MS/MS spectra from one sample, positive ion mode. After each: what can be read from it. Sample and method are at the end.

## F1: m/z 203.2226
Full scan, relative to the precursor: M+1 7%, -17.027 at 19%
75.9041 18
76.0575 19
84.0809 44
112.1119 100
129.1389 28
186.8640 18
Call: Likely Spermine, NCCCNCCCCNCCCN (C10H26N4, [M+H]+). Much of the strong signal is not assigned to this ion. Observed at 590 s. Collision energy 50.

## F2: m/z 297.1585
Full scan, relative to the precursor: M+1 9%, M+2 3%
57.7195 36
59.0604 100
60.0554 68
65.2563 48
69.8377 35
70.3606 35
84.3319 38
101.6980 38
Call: Ion formula probably C18H21N2O2+. A better scan would help confirm this. Much of the strong signal is not assigned to this ion. Observed at 589 s. Collision energy 50.

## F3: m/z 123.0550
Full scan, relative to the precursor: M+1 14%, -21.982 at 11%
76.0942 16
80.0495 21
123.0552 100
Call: Ion C6H7N2O+, likely [M+H]+ of C6H6N2O; structure open. A better scan would help confirm this. Observed at 590 s. Collision energy 50.
Possible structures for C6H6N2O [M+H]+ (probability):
Nicotinamide, NC(=O)c1cccnc1, p=39%
4H-pyrrolo[1,2-e][1,2,5]oxadiazine, C1=NOc2cccn2C1, p=16%
Isonicotinamide, NC(=O)c1ccncc1, p=8%
something else, p=37%
Fragment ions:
123.0552: C6H7N2O+ (precursor)
80.0495: C5H6N+ (loss of HNCO)

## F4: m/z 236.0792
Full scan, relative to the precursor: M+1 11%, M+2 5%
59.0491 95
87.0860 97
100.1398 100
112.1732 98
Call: Composition C9H15KN3O2+; not identified further. Another ion of the same compound would help confirm this. Much of the strong signal is not assigned to this ion. Observed at 590 s. Collision energy 50.

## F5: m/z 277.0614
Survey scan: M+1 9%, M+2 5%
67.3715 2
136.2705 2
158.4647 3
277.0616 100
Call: Composition C8H18KN2O4S+; not identified further. Another ion of the same compound would help confirm this. Observed at 588 s. Collision energy 50.

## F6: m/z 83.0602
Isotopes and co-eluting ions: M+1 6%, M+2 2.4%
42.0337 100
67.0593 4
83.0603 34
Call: Composition C4H7N2+; not identified further. A better scan would help confirm this. Observed at 590 s. Collision energy 50.
Fragment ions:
83.0603: C4H7N2+ (precursor)
42.0337: C2H4N+ (loss of C2H3N)

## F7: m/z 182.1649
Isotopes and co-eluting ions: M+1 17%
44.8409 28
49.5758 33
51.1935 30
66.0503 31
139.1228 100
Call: Composition C10H20N3+; not identified further. A better scan would help confirm this. Much of the strong signal is not assigned to this ion. Observed at 589 s. Collision energy 50.

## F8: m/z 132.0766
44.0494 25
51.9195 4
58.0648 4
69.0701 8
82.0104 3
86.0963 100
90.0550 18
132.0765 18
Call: Composition C4H10N3O2+; not identified further. Much of the strong signal is not assigned to this ion. The spectrum may be mixed. Observed at 589 s. Collision energy 50.

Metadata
Sample origin: Homo sapiens (uninfected)
Instrument: Thermo Orbitrap Exploris 240
Time: 8 h
Health: uninfected
Dose: 41 µM
Material: red blood cells
Sample: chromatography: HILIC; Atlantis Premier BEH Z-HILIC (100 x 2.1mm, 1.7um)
Study: A Metabolite-Based Resistance Mechanism Against Malaria
Repository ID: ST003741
